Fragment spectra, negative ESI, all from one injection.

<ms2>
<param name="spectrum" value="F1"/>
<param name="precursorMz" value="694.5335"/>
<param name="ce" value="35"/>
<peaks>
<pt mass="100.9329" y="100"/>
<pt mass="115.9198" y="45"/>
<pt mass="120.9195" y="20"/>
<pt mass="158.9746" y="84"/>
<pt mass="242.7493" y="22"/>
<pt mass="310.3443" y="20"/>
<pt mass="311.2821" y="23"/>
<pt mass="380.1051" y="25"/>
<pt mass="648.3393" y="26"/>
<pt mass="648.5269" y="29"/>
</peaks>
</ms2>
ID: Reads as inorganic or metal-containing ion. The spectrum may be mixed. RT = 7.0 min

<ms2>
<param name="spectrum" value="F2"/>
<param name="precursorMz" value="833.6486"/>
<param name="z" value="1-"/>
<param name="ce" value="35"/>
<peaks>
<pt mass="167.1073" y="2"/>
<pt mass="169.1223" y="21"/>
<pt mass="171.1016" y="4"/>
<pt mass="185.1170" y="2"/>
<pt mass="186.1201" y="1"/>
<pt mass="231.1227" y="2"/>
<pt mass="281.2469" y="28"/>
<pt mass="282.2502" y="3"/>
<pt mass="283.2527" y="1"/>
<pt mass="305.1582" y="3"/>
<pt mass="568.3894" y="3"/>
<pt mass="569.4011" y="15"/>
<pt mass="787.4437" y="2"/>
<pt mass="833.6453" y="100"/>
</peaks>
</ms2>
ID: Best ion formula, uncertain: C50H89O9-. RT = 7.1 min.
Peak formulas, by exact mass: 833.6453 = C50H89O9- (precursor) | 569.4011 = C32H57O8- | 305.1582 = C14H25O7- | 281.2469 = C18H33O2- | 231.1227 = C11H19O5- | 185.1170 = C10H17O3- | 171.1016 = C9H15O3- | 169.1223 = C10H17O2- | 167.1073 = C10H15O2-

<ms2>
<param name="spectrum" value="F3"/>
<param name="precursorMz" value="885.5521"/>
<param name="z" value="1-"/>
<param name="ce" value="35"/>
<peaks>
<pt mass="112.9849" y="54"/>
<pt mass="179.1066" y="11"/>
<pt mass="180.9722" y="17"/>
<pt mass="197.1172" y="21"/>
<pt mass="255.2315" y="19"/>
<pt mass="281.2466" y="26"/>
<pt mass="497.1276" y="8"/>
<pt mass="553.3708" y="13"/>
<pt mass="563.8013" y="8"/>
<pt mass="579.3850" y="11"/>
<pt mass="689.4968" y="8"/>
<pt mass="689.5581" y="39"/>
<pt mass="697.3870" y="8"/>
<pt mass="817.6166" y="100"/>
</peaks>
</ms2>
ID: Best ion formula, uncertain: C47H82O13P-. A better scan would help confirm this. RT = 6.8 min

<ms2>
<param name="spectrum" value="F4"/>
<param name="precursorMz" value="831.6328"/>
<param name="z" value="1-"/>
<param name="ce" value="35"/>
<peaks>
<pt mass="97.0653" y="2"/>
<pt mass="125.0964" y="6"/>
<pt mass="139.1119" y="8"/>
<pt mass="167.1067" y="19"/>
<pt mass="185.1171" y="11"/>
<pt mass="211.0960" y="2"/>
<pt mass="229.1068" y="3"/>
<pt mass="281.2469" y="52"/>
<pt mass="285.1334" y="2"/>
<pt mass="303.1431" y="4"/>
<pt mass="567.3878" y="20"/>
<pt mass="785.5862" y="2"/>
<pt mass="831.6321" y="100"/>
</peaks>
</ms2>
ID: Best ion formula, uncertain: C50H87O9-. RT = 6.9 min.
Peak formulas, by exact mass: 831.6321 = C50H87O9- (precursor) | 785.5862 = C48H81O8- | 567.3878 = C32H55O8- | 303.1431 = C14H23O7- | 285.1334 = C14H21O6- | 281.2469 = C18H33O2- | 229.1068 = C11H17O5- | 185.1171 = C10H17O3- | 167.1067 = C10H15O2- | 139.1119 = C9H15O- | 125.0964 = C8H13O-

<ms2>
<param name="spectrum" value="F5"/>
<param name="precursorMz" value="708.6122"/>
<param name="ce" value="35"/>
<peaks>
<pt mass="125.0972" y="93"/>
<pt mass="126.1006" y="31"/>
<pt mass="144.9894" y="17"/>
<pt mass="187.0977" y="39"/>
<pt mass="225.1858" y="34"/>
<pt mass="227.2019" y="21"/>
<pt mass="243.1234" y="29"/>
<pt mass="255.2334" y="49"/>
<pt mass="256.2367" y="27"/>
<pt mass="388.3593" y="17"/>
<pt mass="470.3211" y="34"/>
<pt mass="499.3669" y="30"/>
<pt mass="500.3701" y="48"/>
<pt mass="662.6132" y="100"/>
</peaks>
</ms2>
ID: Best ion formula, uncertain: C43H82NO6-. A better scan would help confirm this. The spectrum may be mixed. RT = 6.7 min

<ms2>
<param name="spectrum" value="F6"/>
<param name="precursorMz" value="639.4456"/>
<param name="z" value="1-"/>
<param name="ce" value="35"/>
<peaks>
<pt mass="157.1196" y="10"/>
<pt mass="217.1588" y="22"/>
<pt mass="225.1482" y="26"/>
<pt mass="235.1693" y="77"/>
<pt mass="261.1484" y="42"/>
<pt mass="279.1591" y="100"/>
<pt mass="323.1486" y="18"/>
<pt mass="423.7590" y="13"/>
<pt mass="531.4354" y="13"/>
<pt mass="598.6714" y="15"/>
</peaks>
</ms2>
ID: Best ion formula, uncertain: C36H63O9-. RT = 6.9 min.
Peak formulas, by exact mass: 531.4354 = C34H59O4- | 323.1486 = C17H23O6- | 279.1591 = C16H23O4- | 261.1484 = C16H21O3- | 235.1693 = C15H23O2- | 225.1482 = C13H21O3- | 217.1588 = C15H21O-

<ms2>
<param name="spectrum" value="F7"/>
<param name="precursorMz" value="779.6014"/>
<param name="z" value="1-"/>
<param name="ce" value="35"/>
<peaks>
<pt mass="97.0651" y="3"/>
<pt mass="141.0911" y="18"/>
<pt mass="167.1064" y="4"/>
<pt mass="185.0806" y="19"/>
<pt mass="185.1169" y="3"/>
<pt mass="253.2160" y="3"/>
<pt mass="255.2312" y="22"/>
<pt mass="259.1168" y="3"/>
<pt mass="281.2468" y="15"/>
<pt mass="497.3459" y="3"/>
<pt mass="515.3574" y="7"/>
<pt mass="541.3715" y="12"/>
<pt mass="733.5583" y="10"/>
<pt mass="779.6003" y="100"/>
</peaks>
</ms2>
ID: Best ion formula, uncertain: C46H83O9-. RT = 7.1 min.
Peak formulas, by exact mass: 779.6003 = C46H83O9- (precursor) | 733.5583 = C44H77O8- | 541.3715 = C30H53O8- | 515.3574 = C28H51O8- | 497.3459 = C28H49O7- | 281.2468 = C18H33O2- | 259.1168 = C12H19O6- | 255.2312 = C16H31O2- | 253.2160 = C16H29O2- | 185.1169 = C10H17O3- | 185.0806 = C9H13O4- | 167.1064 = C10H15O2- | 141.0911 = C8H13O2- | 97.0651 = C6H9O-

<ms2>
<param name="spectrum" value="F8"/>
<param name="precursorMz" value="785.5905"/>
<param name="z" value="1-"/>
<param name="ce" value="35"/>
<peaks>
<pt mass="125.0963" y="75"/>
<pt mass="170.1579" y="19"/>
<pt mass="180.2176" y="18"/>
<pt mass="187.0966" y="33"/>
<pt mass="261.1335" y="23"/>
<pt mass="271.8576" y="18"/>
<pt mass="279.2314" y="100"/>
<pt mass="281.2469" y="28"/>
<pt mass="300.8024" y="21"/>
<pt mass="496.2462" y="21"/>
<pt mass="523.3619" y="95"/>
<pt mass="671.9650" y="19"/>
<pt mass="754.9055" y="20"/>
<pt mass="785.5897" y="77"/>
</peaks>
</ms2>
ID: Best ion formula, uncertain: C48H81O8-. RT = 7.0 min.
Peak formulas, by exact mass: 785.5897 = C48H81O8- (precursor) | 523.3619 = C30H51O7- | 281.2469 = C18H33O2- | 279.2314 = C18H31O2- | 261.1335 = C12H21O6- | 187.0966 = C9H15O4- | 125.0963 = C8H13O-

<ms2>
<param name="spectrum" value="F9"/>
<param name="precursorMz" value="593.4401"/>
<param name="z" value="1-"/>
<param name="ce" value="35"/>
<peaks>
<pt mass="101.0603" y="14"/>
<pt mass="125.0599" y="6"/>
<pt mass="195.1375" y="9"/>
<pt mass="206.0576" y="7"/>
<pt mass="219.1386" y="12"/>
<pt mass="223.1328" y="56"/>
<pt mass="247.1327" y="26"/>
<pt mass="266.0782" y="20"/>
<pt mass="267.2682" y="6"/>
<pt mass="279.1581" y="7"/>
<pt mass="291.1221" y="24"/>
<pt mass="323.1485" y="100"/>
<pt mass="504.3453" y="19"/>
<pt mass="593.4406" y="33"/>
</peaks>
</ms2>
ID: Ion C35H61O7-, likely [M-H]- of C35H62O7; structure open. RT = 6.9 min.
Peak formulas, by exact mass: 593.4406 = C35H61O7- (precursor) | 323.1485 = C17H23O6- | 291.1221 = C16H19O5- | 279.1581 = C16H23O4- | 267.2682 = C18H35O- | 247.1327 = C15H19O3- | 223.1328 = C13H19O3- | 219.1386 = C14H19O2- | 195.1375 = C12H19O2- | 125.0599 = C7H9O2- | 101.0603 = C5H9O2-

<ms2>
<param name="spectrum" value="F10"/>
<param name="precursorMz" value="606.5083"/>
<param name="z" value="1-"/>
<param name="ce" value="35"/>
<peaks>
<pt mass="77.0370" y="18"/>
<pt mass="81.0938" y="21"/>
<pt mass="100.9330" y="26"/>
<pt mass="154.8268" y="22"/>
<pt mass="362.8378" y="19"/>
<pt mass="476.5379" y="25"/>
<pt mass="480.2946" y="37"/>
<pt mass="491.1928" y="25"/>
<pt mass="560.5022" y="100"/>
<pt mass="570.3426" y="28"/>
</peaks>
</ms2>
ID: Best ion formula, uncertain: C37H68NO5-. Much of the strong signal is not assigned to this ion. RT = 7.1 min

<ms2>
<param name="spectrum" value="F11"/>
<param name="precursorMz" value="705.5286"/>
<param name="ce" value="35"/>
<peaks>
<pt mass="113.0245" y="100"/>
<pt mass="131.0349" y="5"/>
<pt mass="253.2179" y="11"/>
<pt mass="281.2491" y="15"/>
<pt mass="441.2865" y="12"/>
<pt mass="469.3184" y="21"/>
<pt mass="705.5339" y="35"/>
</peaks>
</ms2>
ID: Best ion formula, uncertain: C42H73O8-. RT = 6.7 min.
Peak formulas, by exact mass: 705.5339 = C42H73O8- (precursor) | 469.3184 = C26H45O7- | 441.2865 = C24H41O7- | 281.2491 = C18H33O2- | 253.2179 = C16H29O2- | 131.0349 = C5H7O4- | 113.0245 = C5H5O3-

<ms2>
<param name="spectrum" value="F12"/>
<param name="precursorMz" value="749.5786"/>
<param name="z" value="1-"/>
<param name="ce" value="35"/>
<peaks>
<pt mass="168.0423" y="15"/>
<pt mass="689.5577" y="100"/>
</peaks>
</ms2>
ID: Probably SM 34:0;O2, C39H81N2O6P, as [M+HCOO]-. RT = 6.8 min.
Peak formulas, by exact mass: 689.5577 = C38H78N2O6P- | 168.0423 = C4H11NO4P-

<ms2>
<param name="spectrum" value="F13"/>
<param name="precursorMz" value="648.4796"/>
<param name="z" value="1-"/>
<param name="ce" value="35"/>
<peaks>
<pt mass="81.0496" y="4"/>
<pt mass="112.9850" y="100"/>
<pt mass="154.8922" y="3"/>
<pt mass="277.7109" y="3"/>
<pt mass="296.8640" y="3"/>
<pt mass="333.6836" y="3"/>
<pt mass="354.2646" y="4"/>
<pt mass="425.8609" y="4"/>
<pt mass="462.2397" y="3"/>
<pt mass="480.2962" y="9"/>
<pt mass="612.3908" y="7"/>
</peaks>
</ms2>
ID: Best ion formula, uncertain: C36H67NNaO7-. This ion alone may not settle the call. RT = 6.9 min.
Peak formulas, by exact mass: 480.2962 = C24H43NNaO7- | 112.9850 = C2H2NaO4-

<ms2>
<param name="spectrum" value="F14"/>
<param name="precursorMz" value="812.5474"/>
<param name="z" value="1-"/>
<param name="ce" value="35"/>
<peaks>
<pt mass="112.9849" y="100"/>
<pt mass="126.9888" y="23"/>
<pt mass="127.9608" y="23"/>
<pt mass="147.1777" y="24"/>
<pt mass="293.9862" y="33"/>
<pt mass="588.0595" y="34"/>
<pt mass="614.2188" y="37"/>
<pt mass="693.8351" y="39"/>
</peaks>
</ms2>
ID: Best ion formula, uncertain: C42H79NNaO12-. This ion alone may not settle the call. RT = 6.8 min

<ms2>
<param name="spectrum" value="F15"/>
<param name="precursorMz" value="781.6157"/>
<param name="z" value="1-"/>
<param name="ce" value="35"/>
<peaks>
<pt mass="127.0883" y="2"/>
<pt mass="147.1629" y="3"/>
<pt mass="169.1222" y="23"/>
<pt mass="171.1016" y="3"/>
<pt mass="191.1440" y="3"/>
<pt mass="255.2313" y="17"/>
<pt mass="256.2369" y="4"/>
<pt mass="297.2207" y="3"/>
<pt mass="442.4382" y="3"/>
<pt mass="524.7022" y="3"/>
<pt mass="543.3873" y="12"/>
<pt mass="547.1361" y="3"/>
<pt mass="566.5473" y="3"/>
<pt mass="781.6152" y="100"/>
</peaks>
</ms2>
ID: Best ion formula, uncertain: C46H83O9-. RT = 7.0 min

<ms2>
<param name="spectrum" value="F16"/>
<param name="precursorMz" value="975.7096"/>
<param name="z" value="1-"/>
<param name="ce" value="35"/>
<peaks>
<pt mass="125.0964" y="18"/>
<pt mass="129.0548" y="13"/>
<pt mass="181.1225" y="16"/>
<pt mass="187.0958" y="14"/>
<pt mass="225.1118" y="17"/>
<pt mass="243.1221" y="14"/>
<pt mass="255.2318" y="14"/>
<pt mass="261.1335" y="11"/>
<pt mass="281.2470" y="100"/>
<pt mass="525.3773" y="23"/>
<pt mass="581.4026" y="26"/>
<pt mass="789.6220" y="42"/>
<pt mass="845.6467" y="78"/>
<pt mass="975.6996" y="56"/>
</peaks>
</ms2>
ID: Best ion formula, uncertain: C57H99O12-. RT = 7.1 min.
Peak formulas, by exact mass: 975.6996 = C57H99O12- (precursor) | 845.6467 = C51H89O9- | 789.6220 = C48H85O8- | 581.4026 = C33H57O8- | 281.2470 = C18H33O2- | 261.1335 = C12H21O6- | 255.2318 = C16H31O2- | 243.1221 = C12H19O5- | 225.1118 = C12H17O4- | 187.0958 = C9H15O4- | 181.1225 = C11H17O2- | 129.0548 = C6H9O3- | 125.0964 = C8H13O-

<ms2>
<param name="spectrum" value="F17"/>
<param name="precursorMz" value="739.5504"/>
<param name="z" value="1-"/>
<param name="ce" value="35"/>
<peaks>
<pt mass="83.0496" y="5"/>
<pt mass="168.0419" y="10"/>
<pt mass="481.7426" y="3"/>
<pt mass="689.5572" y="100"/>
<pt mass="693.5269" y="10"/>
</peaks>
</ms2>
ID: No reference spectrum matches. Formula candidates: C39H81ClN2O6P- (63% of fragment height). RT = 6.8 min

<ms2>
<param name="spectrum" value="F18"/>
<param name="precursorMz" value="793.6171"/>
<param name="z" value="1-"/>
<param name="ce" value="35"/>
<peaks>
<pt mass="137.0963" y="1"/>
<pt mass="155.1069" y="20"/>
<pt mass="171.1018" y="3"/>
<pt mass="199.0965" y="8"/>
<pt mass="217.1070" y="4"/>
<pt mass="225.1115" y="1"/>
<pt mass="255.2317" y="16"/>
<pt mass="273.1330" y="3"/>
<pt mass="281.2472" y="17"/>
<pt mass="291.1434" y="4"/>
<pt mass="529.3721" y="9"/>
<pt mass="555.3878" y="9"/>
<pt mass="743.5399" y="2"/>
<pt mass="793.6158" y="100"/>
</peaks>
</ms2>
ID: Best ion formula, uncertain: C47H85O9-. RT = 6.7 min.
Peak formulas, by exact mass: 793.6158 = C47H85O9- (precursor) | 555.3878 = C31H55O8- | 529.3721 = C29H53O8- | 291.1434 = C13H23O7- | 281.2472 = C18H33O2- | 273.1330 = C13H21O6- | 255.2317 = C16H31O2- | 225.1115 = C12H17O4- | 217.1070 = C10H17O5- | 199.0965 = C10H15O4- | 171.1018 = C9H15O3- | 155.1069 = C9H15O2- | 137.0963 = C9H13O-

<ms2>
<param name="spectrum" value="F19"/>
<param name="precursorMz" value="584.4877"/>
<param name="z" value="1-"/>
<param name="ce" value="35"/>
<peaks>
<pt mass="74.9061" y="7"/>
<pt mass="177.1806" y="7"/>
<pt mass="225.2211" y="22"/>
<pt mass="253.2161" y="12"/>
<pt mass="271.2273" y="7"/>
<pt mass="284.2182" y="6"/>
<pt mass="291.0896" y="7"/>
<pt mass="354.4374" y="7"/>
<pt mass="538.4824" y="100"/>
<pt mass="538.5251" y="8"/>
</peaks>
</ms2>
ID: Best ion formula, uncertain: C34H66NO6-. RT = 6.8 min.
Peak formulas, by exact mass: 538.4824 = C33H64NO4- | 271.2273 = C16H31O3- | 253.2161 = C16H29O2- | 225.2211 = C15H29O-

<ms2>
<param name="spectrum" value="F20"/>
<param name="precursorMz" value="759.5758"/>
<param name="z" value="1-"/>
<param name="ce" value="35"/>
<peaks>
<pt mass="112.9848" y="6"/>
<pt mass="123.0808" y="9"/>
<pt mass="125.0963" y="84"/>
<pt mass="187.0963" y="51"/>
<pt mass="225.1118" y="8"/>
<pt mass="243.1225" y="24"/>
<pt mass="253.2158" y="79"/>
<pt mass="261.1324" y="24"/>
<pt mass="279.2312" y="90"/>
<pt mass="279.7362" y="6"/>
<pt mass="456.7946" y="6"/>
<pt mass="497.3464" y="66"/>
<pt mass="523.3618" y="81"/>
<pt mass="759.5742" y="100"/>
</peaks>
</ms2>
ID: Best ion formula, uncertain: C46H79O8-. RT = 6.9 min.
Peak formulas, by exact mass: 759.5742 = C46H79O8- (precursor) | 523.3618 = C30H51O7- | 497.3464 = C28H49O7- | 279.2312 = C18H31O2- | 261.1324 = C12H21O6- | 253.2158 = C16H29O2- | 243.1225 = C12H19O5- | 225.1118 = C12H17O4- | 187.0963 = C9H15O4- | 125.0963 = C8H13O- | 123.0808 = C8H11O-

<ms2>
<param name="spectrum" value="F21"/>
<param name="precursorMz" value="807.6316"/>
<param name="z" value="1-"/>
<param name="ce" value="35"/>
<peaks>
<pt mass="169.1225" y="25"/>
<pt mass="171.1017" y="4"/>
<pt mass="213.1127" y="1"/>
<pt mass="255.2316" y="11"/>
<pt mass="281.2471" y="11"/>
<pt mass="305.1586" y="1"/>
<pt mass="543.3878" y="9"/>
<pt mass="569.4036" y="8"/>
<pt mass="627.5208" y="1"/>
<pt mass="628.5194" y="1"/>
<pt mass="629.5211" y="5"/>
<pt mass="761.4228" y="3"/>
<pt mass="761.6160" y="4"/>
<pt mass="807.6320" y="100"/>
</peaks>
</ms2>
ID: Best ion formula, uncertain: C48H87O9-. RT = 7.0 min.
Peak formulas, by exact mass: 807.6320 = C48H87O9- (precursor) | 569.4036 = C32H57O8- | 543.3878 = C30H55O8- | 305.1586 = C14H25O7- | 281.2471 = C18H33O2- | 255.2316 = C16H31O2- | 213.1127 = C11H17O4- | 171.1017 = C9H15O3- | 169.1225 = C10H17O2-

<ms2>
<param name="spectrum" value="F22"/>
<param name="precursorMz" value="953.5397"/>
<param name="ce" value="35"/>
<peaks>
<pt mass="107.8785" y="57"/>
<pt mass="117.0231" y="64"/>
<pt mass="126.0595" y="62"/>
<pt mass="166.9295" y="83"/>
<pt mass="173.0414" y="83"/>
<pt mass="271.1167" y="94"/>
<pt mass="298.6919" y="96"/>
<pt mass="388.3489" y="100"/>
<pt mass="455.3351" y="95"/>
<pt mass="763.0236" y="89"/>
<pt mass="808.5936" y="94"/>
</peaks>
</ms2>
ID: Best ion formula, uncertain: C48H83NaO15P-. This ion alone may not settle the call. Much of the strong signal is not assigned to this ion. The spectrum may be mixed. RT = 6.9 min

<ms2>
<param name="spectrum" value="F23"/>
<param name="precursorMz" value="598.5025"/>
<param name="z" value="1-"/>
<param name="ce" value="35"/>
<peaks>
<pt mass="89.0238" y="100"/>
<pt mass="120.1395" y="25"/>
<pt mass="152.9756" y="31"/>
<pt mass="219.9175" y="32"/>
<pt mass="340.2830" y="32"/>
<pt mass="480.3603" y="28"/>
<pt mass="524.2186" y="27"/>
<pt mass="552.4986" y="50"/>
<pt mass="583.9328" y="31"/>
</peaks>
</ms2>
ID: Best ion formula, uncertain: C35H68NO6-. RT = 6.8 min.
Peak formulas, by exact mass: 552.4986 = C34H66NO4- | 340.2830 = C20H38NO3- | 89.0238 = C3H5O3-

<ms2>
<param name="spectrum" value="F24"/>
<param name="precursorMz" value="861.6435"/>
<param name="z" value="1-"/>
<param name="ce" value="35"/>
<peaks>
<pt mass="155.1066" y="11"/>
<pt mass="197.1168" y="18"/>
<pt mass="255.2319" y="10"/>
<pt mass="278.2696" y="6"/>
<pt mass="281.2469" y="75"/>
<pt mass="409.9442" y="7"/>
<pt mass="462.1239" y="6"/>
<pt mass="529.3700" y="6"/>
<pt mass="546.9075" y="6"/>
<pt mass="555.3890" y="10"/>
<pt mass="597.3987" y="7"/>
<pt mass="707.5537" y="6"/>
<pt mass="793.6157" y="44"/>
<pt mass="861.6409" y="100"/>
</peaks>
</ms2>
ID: Best ion formula, uncertain: C51H89O10-. RT = 6.7 min.
Peak formulas, by exact mass: 861.6409 = C51H89O10- (precursor) | 793.6157 = C47H85O9- | 597.3987 = C33H57O9- | 555.3890 = C31H55O8- | 529.3700 = C29H53O8- | 281.2469 = C18H33O2- | 255.2319 = C16H31O2- | 197.1168 = C11H17O3- | 155.1066 = C9H15O2-

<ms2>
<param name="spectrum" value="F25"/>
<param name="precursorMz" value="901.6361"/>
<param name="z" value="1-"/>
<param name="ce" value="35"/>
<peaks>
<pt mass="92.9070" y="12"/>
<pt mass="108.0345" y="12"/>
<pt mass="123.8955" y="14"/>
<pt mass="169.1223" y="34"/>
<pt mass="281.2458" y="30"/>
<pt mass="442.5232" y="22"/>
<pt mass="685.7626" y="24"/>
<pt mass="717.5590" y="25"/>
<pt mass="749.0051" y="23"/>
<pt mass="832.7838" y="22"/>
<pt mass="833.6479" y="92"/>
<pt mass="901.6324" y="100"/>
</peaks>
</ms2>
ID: Ion C51H90NaO11-, likely [M-H+HCOONa]- of C50H90O9; structure open. This ion alone may not settle the call. RT = 7.1 min.
Peak formulas, by exact mass: 901.6324 = C51H90NaO11- (precursor) | 169.1223 = C10H17O2-

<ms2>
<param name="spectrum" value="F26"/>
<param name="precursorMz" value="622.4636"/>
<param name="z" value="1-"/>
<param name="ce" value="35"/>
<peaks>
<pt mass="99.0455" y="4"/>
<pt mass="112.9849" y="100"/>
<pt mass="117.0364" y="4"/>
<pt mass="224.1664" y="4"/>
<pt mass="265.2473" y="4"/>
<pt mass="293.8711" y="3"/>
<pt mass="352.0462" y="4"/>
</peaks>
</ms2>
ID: Best ion formula, uncertain: C34H65NNaO7-. This ion alone may not settle the call. RT = 6.8 min.
Peak formulas, by exact mass: 265.2473 = C16H34NaO- | 112.9849 = C2H2NaO4-

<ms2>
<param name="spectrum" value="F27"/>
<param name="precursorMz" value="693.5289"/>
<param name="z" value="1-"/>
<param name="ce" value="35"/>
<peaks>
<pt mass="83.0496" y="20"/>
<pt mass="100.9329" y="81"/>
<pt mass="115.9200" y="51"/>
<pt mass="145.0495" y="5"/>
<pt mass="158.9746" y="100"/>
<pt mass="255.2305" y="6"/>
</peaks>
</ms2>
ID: Reads as inorganic or metal-containing ion. RT = 6.9 min

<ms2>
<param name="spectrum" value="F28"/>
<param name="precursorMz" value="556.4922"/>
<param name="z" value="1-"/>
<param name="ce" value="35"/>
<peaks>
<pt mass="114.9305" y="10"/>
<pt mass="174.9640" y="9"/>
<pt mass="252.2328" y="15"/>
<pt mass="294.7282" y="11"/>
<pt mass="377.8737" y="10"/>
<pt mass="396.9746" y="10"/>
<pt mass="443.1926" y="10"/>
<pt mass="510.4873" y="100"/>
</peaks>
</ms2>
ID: Best ion formula, uncertain: C33H66NO5-. Likely class: Sphingolipids. RT = 7.1 min.
Peak formulas, by exact mass: 510.4873 = C32H64NO3- | 252.2328 = C16H30NO-

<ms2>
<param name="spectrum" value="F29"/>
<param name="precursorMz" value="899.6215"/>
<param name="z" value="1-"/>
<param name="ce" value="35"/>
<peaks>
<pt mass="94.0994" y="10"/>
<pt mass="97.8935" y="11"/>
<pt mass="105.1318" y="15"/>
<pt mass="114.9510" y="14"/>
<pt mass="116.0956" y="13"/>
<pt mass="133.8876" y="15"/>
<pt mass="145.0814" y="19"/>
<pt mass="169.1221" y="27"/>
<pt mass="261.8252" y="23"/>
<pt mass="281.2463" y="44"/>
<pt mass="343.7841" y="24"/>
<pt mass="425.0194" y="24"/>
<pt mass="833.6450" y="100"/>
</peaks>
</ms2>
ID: Best ion formula, uncertain: C51H88NaO11-. This ion alone may not settle the call. Much of the strong signal is not assigned to this ion. RT = 7.1 min

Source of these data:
Organism or sample type: Homo sapiens
MS platform: Obitrap ID-X Tribrid
Decomposition stage: Fresh
Method: HILIC, negative ESI, metabolomics
Time: 2-10 days (fresh, pre-placement)
Clinical group: deceased body donor
Material: tibial bone
Study: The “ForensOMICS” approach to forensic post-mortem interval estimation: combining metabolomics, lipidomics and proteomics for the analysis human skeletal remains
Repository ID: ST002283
